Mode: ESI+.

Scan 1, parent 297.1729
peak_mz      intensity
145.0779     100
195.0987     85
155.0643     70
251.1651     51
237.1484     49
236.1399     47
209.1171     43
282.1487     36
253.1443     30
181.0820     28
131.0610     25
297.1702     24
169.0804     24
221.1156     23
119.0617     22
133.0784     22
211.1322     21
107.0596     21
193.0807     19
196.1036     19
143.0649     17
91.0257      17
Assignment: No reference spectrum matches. No formula scored well. By mass alone: 107.0596 C6H7N2+. tR 3.9 min.

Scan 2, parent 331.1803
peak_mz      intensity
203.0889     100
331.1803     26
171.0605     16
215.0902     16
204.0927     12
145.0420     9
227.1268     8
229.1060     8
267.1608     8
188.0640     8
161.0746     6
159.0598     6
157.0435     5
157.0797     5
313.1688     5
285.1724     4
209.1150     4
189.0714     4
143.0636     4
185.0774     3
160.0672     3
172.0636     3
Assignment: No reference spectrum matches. Formula candidates: C14H27N4O3S+ 0.08. tR 4.0 min.

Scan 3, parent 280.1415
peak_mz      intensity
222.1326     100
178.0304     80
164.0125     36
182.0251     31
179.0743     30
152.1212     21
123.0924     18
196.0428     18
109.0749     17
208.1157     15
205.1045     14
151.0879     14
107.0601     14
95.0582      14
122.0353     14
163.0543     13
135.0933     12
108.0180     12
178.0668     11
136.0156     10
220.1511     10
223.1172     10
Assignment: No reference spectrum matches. No formula scored well. By mass alone: 123.0924 C7H11N2+, 107.0601 C6H7N2+. tR 4.0 min.

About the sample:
Species named by the depositors: Several mushrooms species
Instrument: impact HD
Extract: methanol
Material: mushroom fruiting body tissue
Setting: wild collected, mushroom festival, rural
Dataset: Mount Pisgah Mushrooms 2019 Samples
